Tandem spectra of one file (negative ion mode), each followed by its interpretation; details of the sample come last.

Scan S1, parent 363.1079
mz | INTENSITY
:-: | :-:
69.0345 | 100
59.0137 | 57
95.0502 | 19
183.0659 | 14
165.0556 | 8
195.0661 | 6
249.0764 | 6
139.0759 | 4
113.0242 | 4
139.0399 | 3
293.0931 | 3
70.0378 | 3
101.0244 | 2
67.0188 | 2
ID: Tentative formulas, best first: C12H20N4O7P-, score 0.31. By mass alone: 95.0502 C6H7O-, 69.0345 C4H5O-, 59.0137 C2H3O2-. Energy setting: 27.5.

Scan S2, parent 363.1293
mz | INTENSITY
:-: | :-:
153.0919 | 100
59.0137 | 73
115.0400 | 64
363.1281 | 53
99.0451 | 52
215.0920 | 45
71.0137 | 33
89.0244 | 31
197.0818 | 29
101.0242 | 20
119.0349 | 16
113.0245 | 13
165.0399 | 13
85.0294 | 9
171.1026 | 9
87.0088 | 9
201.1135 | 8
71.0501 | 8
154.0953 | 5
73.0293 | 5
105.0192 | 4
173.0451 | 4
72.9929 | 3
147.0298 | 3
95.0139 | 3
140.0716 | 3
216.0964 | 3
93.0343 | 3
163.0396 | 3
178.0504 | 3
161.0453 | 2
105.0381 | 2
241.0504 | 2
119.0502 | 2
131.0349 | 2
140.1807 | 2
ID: By mass alone: 115.0400 C5H7O3-, 113.0245 C5H5O3-, 101.0242 C4H5O3-, 99.0451 C5H7O2-, 89.0244 C3H5O3-, 87.0088 C3H3O3-, 85.0294 C4H5O2-, 71.0501 C4H7O-, 71.0137 C3H3O2-, 59.0137 C2H3O2-. Commonly read as 89.0244 (lactate), though other structures fit. Energy setting: 27.5.

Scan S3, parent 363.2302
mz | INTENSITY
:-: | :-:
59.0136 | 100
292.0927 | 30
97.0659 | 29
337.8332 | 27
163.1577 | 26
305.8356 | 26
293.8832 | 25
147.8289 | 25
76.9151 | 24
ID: By mass alone: 97.0659 C6H9O-, 59.0136 C2H3O2-. Energy setting: 27.5.

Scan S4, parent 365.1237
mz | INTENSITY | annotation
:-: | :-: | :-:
139.0763 | 100 | C8H11O2-
165.0555 | 91 | C9H9O3-
227.0560 | 65 | C10H11O6-
183.0660 | 61 | C9H11O4-
365.1240 | 52 | precursor
121.0657 | 35 | C8H9O-
201.0763 | 34 | 
171.0664 | 32 | C8H11O4-
137.0606 | 21 | C8H9O2-
109.0658 | 19 | C7H9O-
59.0138 | 17 | C2H3O2-
127.0763 | 15 | C7H11O2-
347.1136 | 15 | C18H19O7-
153.0557 | 10 | C8H9O3-
157.0869 | 10 | C8H13O3-
71.0136 | 9 | C3H3O2-
321.1359 | 8 | C17H21O6-
111.0087 | 8 | C5H3O3-
95.0866 | 8 | C7H11-
111.0452 | 7 | C6H7O2-
140.0799 | 5 | 
303.1229 | 5 | 
335.1133 | 4 | 
106.0427 | 4 | 
130.0613 | 4 | 
130.0872 | 4 | 
67.0393 | 3 | 
ID: Tentative composition C18H21O8-. Energy setting: 27.5.
Ranked candidates for C17H20O6 [M+HCOO]-: Oleacein, CC=C(C=O)C(CC=O)CC(=O)OCCc1ccc(O)c(O)c1: 0.21; other: 0.79

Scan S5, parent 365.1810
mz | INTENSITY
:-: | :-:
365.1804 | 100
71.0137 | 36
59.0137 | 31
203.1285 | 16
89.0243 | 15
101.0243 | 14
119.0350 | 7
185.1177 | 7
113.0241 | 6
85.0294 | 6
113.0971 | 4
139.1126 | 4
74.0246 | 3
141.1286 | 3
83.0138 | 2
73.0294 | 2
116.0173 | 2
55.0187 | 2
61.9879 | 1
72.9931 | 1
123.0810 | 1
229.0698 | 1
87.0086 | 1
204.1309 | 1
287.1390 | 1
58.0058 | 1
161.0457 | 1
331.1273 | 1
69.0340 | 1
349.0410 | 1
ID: Precursor loses C6H10O5 to 203.1285, C6H12O6 to 185.1177. By mass alone: 141.1286 C9H17O-, 113.0971 C7H13O-, 113.0241 C5H5O3-, 101.0243 C4H5O3-, 89.0243 C3H5O3-, 85.0294 C4H5O2-, 83.0138 C4H3O2-, 74.0246 C2H4NO2-, 71.0137 C3H3O2-, 59.0137 C2H3O2-. Commonly read as 113.0241 (hexuronic acid or hexose fragment), 89.0243 (lactate), though other structures fit. Energy setting: 27.5.

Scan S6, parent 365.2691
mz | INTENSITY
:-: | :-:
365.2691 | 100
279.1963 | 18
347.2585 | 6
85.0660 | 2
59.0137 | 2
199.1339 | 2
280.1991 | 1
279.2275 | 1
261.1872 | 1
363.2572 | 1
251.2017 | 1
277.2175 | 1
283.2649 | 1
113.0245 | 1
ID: The ion is C22H37O4-. Energy setting: 27.5.

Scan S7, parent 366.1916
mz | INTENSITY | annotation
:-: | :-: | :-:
154.0872 | 100 | C8H12NO2-
130.0872 | 57 | C6H12NO2-
290.1759 | 10 | C17H24NO3-
334.1654 | 10 | 
366.1913 | 9 | precursor
96.0090 | 5 | C4H2NO2-
155.0906 | 5 | 
128.1079 | 4 | C7H14NO-
246.1867 | 4 | C16H24NO-
96.9599 | 3 | 
322.2011 | 3 | 
67.0188 | 3 | 
124.0768 | 2 | 
181.0871 | 2 | 
59.0137 | 2 | 
172.0976 | 2 | 
131.0906 | 2 | 
ID: Tentative composition C19H28NO6-. Energy setting: 27.5.

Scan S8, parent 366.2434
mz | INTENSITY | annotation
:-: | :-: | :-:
366.2430 | 100 | precursor
148.0767 | 47 | C9H10NO-
277.2166 | 12 | 
146.0609 | 4 | C9H8NO-
59.0136 | 4 | C2H3O2-
305.2118 | 3 | 
120.0454 | 2 | C7H6NO-
134.0370 | 2 | 
149.0802 | 1 | 
193.0507 | 1 | 
132.0453 | 1 | 
173.0450 | 1 | 
104.0508 | 1 | 
ID: Tentatively N-benzyl-3-(3,5-ditert-butyl-4-hydroxyphenyl)propanamide, CC(C)(C)c1cc(CCC(=O)NCc2ccccc2)cc(C(C)(C)C)c1O (C24H33NO2, [M-H]-). Class: Benzene and substituted derivatives. Energy setting: 27.5.
Ranked candidates for C24H33NO2 [M-H]-: N-benzyl-3-(3,5-ditert-butyl-4-hydroxyphenyl)propanamide, CC(C)(C)c1cc(CCC(=O)NCc2ccccc2)cc(C(C)(C)C)c1O: 0.70; other: 0.30

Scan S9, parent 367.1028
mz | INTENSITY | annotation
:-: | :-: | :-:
173.0453 | 100 | C7H9O5-
193.0504 | 16 | C10H9O4-
93.0345 | 15 | C6H5O-
134.0372 | 10 | C8H6O2-•
191.0557 | 8 | C7H11O6-
367.1032 | 5 | precursor
174.0485 | 4 | 
155.0348 | 4 | C7H7O4-
137.0242 | 3 | 
111.0451 | 3 | 
67.0188 | 3 | 
ID: Tentatively 4-Feruloylquinic acid, COc1cc(C=CC(=O)OC2C(O)CC(O)(C(=O)O)CC2O)ccc1O (C17H20O9, [M-H]-). Class: Organooxygen compounds. Energy setting: 27.5.
Ranked candidates for C17H20O9 [M-H]-: 4-Feruloylquinic acid, COc1cc(C=CC(=O)OC2C(O)CC(O)(C(=O)O)CC2O)ccc1O: 0.67; COc1ccc(C=CC(=O)OC2C(O)CC(O)(C(=O)O)CC2O)cc1O: 0.06; 3-O-Feruloylquinic acid, COc1cc(C=CC(=O)OC2CC(O)(C(=O)O)CC(O)C2O)ccc1O: 0.06; other: 0.21

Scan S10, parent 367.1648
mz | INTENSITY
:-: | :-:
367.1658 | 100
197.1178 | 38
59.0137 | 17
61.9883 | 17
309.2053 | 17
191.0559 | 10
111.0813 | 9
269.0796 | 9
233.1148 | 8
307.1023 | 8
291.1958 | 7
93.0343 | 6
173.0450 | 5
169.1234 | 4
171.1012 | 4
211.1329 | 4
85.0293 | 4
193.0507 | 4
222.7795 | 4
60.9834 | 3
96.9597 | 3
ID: By mass alone: 169.1234 C10H17O2-, 111.0813 C7H11O-, 93.0343 C6H5O-, 85.0293 C4H5O2-, 59.0137 C2H3O2-. Commonly read as 93.0343 (phenolate), though other structures fit. Energy setting: 27.5.

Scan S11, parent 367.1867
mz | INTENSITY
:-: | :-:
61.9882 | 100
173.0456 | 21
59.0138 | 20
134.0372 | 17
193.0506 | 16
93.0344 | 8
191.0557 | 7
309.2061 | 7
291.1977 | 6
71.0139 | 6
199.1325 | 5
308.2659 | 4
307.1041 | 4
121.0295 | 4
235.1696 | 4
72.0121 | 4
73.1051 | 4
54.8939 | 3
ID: Tentative formulas, best first: C18H27N2O6-, score 0.24. By mass alone: 93.0344 C6H5O-, 71.0139 C3H3O2-, 59.0138 C2H3O2-. Energy setting: 27.5.

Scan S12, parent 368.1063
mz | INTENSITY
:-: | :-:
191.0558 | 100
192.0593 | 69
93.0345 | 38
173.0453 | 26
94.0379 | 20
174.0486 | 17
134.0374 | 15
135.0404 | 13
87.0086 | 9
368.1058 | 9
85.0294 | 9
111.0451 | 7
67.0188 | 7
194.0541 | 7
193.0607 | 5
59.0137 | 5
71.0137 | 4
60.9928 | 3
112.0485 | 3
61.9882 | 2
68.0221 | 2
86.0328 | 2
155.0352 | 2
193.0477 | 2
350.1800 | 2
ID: By mass alone: 111.0451 C6H7O2-, 93.0345 C6H5O-, 87.0086 C3H3O3-, 85.0294 C4H5O2-, 67.0188 C4H3O-. Commonly read as 93.0345 (phenolate), though other structures fit. Energy setting: 27.5.

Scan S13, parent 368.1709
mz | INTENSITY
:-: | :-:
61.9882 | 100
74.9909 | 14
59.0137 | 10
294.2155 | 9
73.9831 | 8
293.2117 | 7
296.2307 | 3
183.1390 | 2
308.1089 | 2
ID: Tentative formulas, best first: C18H26NO7-, score 0.35. By mass alone: 59.0137 C2H3O2-. Energy setting: 27.5.

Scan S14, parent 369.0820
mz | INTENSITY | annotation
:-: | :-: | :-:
191.0558 | 100 | C7H11O6-
93.0344 | 48 | C6H5O-
173.0452 | 40 | C7H9O5-
133.0293 | 35 | C8H5O2-
123.0452 | 18 | C7H7O2-
369.0821 | 16 | precursor
195.0296 | 13 | C9H7O5-
87.0086 | 12 | C3H3O3-
177.0189 | 11 | C9H5O4-
351.0714 | 9 | 
85.0295 | 9 | C4H5O2-
111.0450 | 7 | C6H7O2-
215.0558 | 7 | C9H11O6-
67.0189 | 6 | C4H3O-
192.0591 | 5 | 
71.0138 | 5 | C3H3O2-
105.0345 | 4 | C7H5O-
151.0397 | 3 | 
59.0137 | 3 | 
109.0292 | 3 | 
135.0449 | 3 | 
61.9881 | 3 | 
60.9929 | 2 | 
127.0397 | 2 | 
155.0348 | 2 | 
ID: Tentatively O=C(C=Cc1ccc(O)c(O)c1O)OC1CC(O)(C(=O)O)CC(O)C1O or a related isomer (C16H18O10, [M-H]-). Energy setting: 27.5.

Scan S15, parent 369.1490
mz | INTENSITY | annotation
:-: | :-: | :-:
59.0137 | 100 | C2H3O2-
173.0456 | 87 | C7H9O5-
89.0243 | 53 | C3H5O3-
71.0138 | 50 | C3H3O2-
93.0346 | 28 | C6H5O-
130.0871 | 25 | C6H12NO2-
101.0243 | 23 | C4H5O3-
119.0348 | 20 | C4H7O4-
183.1018 | 20 | 
131.0906 | 16 | C7H15S-
113.0243 | 15 | C5H5O3-
57.0344 | 15 | C3H5O-
85.0294 | 14 | C4H5O2-
96.9602 | 13 | HO4S-
176.0797 | 12 | 
137.0970 | 10 | C9H13O-
117.0015 | 9 | C4H5O2S-
351.1641 | 9 | 
223.1323 | 9 | 
175.0759 | 8 | 
325.1823 | 8 | 
111.0450 | 7 | C6H7O2-
148.0429 | 7 | 
267.1237 | 7 | C14H19O5-
119.0488 | 7 | 
150.8756 | 7 | 
135.0445 | 7 | C8H7O2-
95.0136 | 7 | C5H3O2-
90.0263 | 6 | 
257.1362 | 6 | 
303.9181 | 6 | 
69.0342 | 5 | C4H5O-
52.9072 | 5 | 
ID: Tentative composition C17H25N2O5S-. Energy setting: 27.5.

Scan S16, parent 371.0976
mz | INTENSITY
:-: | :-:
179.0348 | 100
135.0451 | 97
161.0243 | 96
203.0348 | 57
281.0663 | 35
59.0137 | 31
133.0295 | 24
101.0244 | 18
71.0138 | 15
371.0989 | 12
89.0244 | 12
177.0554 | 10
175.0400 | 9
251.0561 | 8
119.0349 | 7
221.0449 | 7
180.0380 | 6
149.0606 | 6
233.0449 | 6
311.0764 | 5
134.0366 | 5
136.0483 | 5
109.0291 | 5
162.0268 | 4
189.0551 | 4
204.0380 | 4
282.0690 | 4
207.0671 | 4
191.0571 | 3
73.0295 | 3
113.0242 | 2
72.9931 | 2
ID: Tentative formulas, best first: C10H20N4O9P-, score 0.09. By mass alone: 101.0244 C4H5O3-, 89.0244 C3H5O3-, 71.0138 C3H3O2-, 59.0137 C2H3O2-. Energy setting: 27.5.

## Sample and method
Source given for the study: Osmanthus fragrans
Acquired on: Q Exactive
Study: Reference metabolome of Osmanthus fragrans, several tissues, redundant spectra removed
